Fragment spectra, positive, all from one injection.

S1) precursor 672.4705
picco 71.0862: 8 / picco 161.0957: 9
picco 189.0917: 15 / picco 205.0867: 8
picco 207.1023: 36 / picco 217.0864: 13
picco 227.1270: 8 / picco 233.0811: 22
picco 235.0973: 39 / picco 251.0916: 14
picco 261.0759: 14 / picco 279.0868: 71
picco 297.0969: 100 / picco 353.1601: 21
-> Fragments with one fitting formula: 71.0862 C5H11+. No confident formula. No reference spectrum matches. Elutes at 10.6 min.

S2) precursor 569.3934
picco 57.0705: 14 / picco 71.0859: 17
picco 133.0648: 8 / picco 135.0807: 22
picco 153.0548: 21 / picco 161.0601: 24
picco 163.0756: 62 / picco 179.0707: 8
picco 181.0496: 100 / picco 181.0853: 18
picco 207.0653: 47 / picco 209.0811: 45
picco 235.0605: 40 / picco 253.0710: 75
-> Fragments with one fitting formula: 153.0548 C8H9O3+, 135.0807 C9H11O+, 71.0859 C5H11+, 57.0705 C4H9+. No confident formula. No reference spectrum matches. Elutes at 10.6 min.

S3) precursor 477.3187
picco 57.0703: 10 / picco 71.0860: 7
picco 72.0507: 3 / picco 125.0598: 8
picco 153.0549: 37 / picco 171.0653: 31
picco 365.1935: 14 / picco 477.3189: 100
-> Best ion formula, uncertain: C26H46NaO6+. Elutes at 10.7 min.
Assigned peaks: 477.3189 precursor | 365.1935 C18H30NaO6+ | 171.0653 C8H11O4+ | 153.0549 C8H9O3+ | 125.0598 C7H9O2+ | 71.0860 C5H11+ | 57.0703 C4H9+

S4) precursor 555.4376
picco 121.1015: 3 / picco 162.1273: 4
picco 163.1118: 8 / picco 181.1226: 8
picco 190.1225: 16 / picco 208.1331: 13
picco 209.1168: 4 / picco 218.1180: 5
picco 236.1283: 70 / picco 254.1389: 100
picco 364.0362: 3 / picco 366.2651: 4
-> Best ion formula, uncertain: C31H59N2O6+. Elutes at 10.7 min.
Assigned peaks: 366.2651 C21H36NO4+ | 254.1389 C13H20NO4+ | 236.1283 C13H18NO3+ | 218.1180 C13H16NO2+ | 209.1168 C12H17O3+ | 208.1331 C12H18NO2+ | 190.1225 C12H16NO+ | 181.1226 C11H17O2+ | 163.1118 C11H15O+

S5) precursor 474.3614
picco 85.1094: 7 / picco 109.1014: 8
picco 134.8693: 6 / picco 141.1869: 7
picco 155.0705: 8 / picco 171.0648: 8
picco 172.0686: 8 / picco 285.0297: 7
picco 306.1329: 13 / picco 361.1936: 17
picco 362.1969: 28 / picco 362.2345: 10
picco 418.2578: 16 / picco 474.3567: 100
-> Best ion formula, uncertain: C26H50NO6+. The selected precursor is its M+2 isotope peak. Elutes at 10.7 min.

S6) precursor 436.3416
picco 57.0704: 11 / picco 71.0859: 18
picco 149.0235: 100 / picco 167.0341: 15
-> Likely formula C26H42O4 ([M+NH4]+, ion C26H46NO4+). Class: Benzene and substituted derivatives. Elutes at 10.7 min.
Assigned peaks: 167.0341 C8H7O4+ | 149.0235 C8H5O3+ | 71.0859 C5H11+ | 57.0704 C4H9+
Chance of each structure for C26H42O4 [M+NH4]+: Dinonyl phthalate, CCCCCCCCCOC(=O)c1ccccc1C(=O)OCCCCCCCCC 0.11 | Octyl decyl phthalate, CCCCCCCCCCOC(=O)c1ccccc1C(=O)OCCCCCCCC 0.05 | 1-O-heptyl 2-O-undecyl benzene-1,2-dicarboxylate, CCCCCCCCCCCOC(=O)c1ccccc1C(=O)OCCCCCCC 0.04 | bis(2-ethylheptyl) benzene-1,2-dicarboxylate, CCCCCC(CC)COC(=O)c1ccccc1C(=O)OCC(CC)CCCCC 0.03 | none of these 0.77

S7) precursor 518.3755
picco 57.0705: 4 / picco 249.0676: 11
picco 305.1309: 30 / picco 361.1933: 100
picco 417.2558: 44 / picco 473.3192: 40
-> Tentative formulas, best first: C31H53NO3P+, score 0.12. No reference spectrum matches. Elutes at 10.8 min.

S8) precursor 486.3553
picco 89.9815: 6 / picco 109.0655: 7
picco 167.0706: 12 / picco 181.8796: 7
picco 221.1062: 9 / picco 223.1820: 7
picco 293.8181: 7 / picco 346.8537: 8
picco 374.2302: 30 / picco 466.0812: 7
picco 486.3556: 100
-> Likely formula C28H49NO4 ([M+Na]+, ion C28H49NNaO4+). This ion alone may not settle the call. Elutes at 10.8 min.
Assigned peaks: 486.3556 precursor | 374.2302 C20H33NNaO4+ | 167.0706 C9H11O3+ | 109.0655 C7H9O+ | 89.9815 CNO4+

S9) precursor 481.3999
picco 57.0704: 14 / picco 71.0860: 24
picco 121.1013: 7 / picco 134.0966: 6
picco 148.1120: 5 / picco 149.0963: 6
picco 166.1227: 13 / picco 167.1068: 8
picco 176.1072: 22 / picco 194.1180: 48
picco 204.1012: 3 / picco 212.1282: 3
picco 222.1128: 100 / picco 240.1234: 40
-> Likely formula C28H49NO4 ([M+NH4]+, ion C28H53N2O4+). Elutes at 10.8 min.
Assigned peaks: 240.1234 C12H18NO4+ | 222.1128 C12H16NO3+ | 194.1180 C11H16NO2+ | 176.1072 C11H14NO+ | 167.1068 C10H15O2+ | 166.1227 C10H16NO+ | 149.0963 C10H13O+ | 148.1120 C10H14N+ | 134.0966 C9H12N+ | 121.1013 C9H13+ | 71.0860 C5H11+ | 57.0704 C4H9+

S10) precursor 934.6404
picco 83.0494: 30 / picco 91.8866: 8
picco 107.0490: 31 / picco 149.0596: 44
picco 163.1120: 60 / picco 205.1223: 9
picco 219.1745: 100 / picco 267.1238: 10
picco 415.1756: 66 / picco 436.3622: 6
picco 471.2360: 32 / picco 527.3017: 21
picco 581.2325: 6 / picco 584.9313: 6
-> Tentatively CC(C)(C)c1cc(CCC(=O)OCC(CO)(COC(=O)CCc2cc(C(C)(C)C)c(O)c(C(C)(C)C)c2)COC(=O)CCc2cc(C(C)(C)C)c(O)c(C(C)(C)C)c2)cc(C(C)(C)C)c1O (C56H84O10, [M+NH4]+). Class: Benzene and substituted derivatives. Elutes at 10.9 min.
Assigned peaks: 527.3017 C31H43O7+ | 436.3622 C23H50NO6+ | 415.1756 C23H27O7+ | 267.1238 C14H19O5+ | 219.1745 C15H23O+ | 205.1223 C13H17O2+ | 163.1120 C11H15O+ | 149.0596 C9H9O2+ | 107.0490 C7H7O+ | 83.0494 C5H7O+
Chance of each structure for C56H84O10 [M+NH4]+: CC(C)(C)c1cc(CCC(=O)OCC(CO)(COC(=O)CCc2cc(C(C)(C)C)c(O)c(C(C)(C)C)c2)COC(=O)CCc2cc(C(C)(C)C)c(O)c(C(C)(C)C)c2)cc(C(C)(C)C)c1O 0.65 | none of these 0.35

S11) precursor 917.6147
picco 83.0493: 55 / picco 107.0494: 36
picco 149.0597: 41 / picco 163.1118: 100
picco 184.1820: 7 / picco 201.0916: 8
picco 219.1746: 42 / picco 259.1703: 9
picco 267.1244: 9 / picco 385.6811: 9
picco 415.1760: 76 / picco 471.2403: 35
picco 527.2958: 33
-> Likely CC(C)(C)c1cc(CCC(=O)OCC(CO)(COC(=O)CCc2cc(C(C)(C)C)c(O)c(C(C)(C)C)c2)COC(=O)CCc2cc(C(C)(C)C)c(O)c(C(C)(C)C)c2)cc(C(C)(C)C)c1O (C56H84O10, [M+H]+). Elutes at 10.9 min.
Assigned peaks: 415.1760 C23H27O7+ | 259.1703 C17H23O2+ | 219.1746 C15H23O+ (*Cc1cc(C(C)(C)C)c(O)c(C(C)(C)C)c1) | 201.0916 C13H13O2+ | 163.1118 C11H15O+ | 149.0597 C9H9O2+ | 107.0494 C7H7O+ hydroxybenzyl | 83.0493 C5H7O+
Chance of each structure for C56H84O10 [M+H]+: CC(C)(C)c1cc(CCC(=O)OCC(CO)(COC(=O)CCc2cc(C(C)(C)C)c(O)c(C(C)(C)C)c2)COC(=O)CCc2cc(C(C)(C)C)c(O)c(C(C)(C)C)c2)cc(C(C)(C)C)c1O 0.73 | none of these 0.27

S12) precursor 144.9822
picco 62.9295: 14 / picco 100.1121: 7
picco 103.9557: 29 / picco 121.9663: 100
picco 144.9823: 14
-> Reads as inorganic or metal-containing ion. Elutes at 10.9 min.

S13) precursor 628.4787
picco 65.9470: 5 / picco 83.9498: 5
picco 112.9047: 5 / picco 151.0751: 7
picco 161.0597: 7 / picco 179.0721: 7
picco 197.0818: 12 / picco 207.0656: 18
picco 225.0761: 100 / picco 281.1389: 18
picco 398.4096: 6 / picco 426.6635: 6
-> Likely formula C35H62O8 ([M+NH4]+, ion C35H66NO8+). Elutes at 10.9 min.
Assigned peaks: 281.1389 C15H21O5+ | 225.0761 C11H13O5+ | 207.0656 C11H11O4+ | 197.0818 C10H13O4+ | 161.0597 C10H9O2+ | 151.0751 C9H11O2+

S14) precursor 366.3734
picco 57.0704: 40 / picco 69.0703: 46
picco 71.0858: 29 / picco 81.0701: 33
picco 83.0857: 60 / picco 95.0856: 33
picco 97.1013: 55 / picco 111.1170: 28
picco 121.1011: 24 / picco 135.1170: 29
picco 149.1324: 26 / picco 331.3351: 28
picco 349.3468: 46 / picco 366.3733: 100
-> Likely formula C24H47NO ([M+H]+, ion C24H48NO+). Class: Fatty Acyls. Elutes at 11.0 min.
Assigned peaks: 366.3733 precursor | 349.3468 C24H45O+ loss of NH3 | 149.1324 C11H17+ | 135.1170 C10H15+ | 121.1011 C9H13+ | 111.1170 C8H15+ | 97.1013 C7H13+ | 95.0856 C7H11+ | 83.0857 C6H11+ | 81.0701 C6H9+ | 71.0858 C5H11+ | 69.0703 C5H9+ | 57.0704 C4H9+

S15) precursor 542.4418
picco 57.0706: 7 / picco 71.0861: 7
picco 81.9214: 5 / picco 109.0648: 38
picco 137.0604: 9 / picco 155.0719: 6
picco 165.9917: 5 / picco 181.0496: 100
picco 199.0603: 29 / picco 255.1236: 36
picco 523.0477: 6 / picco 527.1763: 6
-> Fragments with one fitting formula: 137.0604 C8H9O2+, 109.0648 C7H9O+, 71.0861 C5H11+. No confident formula. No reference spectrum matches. Elutes at 11.0 min.

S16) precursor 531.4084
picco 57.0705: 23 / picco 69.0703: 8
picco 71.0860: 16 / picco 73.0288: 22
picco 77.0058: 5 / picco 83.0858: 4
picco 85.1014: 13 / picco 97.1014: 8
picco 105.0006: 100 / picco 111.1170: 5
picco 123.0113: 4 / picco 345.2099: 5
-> Likely CCCCCCCCCCCCOC(=O)CCSCCC(=O)OCCCCCCC(O)CCCCC or a close isomer (C30H58O5S, [M+H]+). Class: Carboxylic acids and derivatives. Elutes at 11.1 min.
Assigned peaks: 345.2099 C18H33O4S+ | 111.1170 C8H15+ | 105.0006 C3H5O2S+ | 97.1014 C7H13+ | 85.1014 C6H13+ | 83.0858 C6H11+ | 77.0058 C2H5OS+ | 73.0288 C3H5O2+ | 71.0860 C5H11+ | 69.0703 C5H9+ | 57.0705 C4H9+
Chance of each structure for C30H58O5S [M+H]+: Didodecyl 3,3'-sulphinylbispropionate, CCCCCCCCCCCCOC(=O)CC[S+]([O-])CCC(=O)OCCCCCCCCCCCC 0.30 | CCCCCCCCCCCCOC(=O)CCSCCC(=O)OCCCCCCC(O)CCCCC 0.05 | CCCCCCCCCCCCOC(=O)CCSCC(O)C(=O)OCCCCCCCCCCCC 0.04 | CC(C)CCCCCCCCCOC(=O)CC[S+]([O-])CCC(=O)OCCCCCCCCCC(C)C (in silico) 0.03 | CCCCCCCCCCCCOC(=O)CCSCCC(=O)OCCCCCCCCCCCCO (in silico) 0.03 | none of these 0.55

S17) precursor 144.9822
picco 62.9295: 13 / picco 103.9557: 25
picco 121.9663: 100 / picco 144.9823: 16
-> Reads as inorganic or metal-containing ion. Elutes at 12.3 min.

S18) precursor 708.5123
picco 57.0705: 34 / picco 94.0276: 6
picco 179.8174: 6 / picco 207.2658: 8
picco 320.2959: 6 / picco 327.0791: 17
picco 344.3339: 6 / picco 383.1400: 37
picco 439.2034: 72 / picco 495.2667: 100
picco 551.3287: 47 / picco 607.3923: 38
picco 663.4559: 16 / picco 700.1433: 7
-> Neutral losses: C2H7N to 663.4559. Fragments with one fitting formula: 57.0705 C4H9+. No confident formula. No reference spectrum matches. Elutes at 12.3 min.

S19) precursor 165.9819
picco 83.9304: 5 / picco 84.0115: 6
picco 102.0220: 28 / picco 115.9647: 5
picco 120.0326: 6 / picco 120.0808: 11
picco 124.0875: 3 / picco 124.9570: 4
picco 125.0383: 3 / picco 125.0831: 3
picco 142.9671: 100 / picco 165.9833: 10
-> Reads as inorganic or metal-containing ion. Elutes at 12.7 min.

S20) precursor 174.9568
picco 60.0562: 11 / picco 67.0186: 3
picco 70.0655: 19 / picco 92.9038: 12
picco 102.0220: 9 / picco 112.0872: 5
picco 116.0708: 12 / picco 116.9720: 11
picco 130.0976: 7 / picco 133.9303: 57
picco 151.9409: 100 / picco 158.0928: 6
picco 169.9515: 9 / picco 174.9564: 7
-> Reads as inorganic or metal-containing ion. Elutes at 12.7 min.

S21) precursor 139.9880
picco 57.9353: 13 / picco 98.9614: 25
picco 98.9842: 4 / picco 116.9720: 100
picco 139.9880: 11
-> Reads as inorganic or metal-containing ion. Elutes at 12.8 min.

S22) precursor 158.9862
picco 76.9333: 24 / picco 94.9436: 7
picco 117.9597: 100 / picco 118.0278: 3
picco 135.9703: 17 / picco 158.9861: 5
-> Reads as inorganic or metal-containing ion. Elutes at 12.8 min.

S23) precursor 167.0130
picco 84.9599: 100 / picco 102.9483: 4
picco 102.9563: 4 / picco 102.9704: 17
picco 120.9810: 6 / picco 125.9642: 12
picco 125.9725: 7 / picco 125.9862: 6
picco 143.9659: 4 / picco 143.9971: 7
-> Reads as inorganic or metal-containing ion. Elutes at 12.8 min.

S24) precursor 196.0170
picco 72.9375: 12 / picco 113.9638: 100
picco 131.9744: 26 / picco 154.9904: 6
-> Reads as inorganic or metal-containing ion. Elutes at 12.8 min.

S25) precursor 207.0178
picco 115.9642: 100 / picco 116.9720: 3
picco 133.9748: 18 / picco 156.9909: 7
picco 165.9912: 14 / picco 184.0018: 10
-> Reads as inorganic or metal-containing ion. Elutes at 12.8 min.

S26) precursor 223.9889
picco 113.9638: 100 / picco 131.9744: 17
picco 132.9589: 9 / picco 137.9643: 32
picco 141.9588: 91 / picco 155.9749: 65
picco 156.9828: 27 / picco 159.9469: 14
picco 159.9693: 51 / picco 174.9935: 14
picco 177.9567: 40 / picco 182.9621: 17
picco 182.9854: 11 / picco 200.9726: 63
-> Reads as inorganic or metal-containing ion. Elutes at 12.8 min.

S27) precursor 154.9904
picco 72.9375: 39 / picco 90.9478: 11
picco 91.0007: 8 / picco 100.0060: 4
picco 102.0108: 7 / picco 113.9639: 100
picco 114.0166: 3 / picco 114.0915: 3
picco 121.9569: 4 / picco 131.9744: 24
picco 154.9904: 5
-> Reads as inorganic or metal-containing ion. Elutes at 12.8 min.

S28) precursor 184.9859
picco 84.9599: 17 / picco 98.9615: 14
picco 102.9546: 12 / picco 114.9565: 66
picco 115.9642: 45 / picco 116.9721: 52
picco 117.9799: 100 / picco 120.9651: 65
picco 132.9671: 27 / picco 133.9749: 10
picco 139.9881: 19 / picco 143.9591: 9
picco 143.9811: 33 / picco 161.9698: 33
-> Reads as inorganic or metal-containing ion. Elutes at 12.8 min.

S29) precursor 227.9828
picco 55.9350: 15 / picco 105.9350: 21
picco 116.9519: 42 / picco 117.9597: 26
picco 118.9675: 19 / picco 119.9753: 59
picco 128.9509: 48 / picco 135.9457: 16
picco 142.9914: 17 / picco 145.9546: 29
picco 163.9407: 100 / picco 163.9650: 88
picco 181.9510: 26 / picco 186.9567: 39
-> Reads as inorganic or metal-containing ion. Elutes at 12.8 min.

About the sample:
Organism or sample type: Mus musculus
Acquired on: Q Exactive
Study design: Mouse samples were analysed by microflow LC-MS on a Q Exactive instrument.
Preparation in this study: Microflow LC on a Q Exactive.
Method: microflow LC, Q Exactive
Dataset: 07192021 samples QE data
Accession: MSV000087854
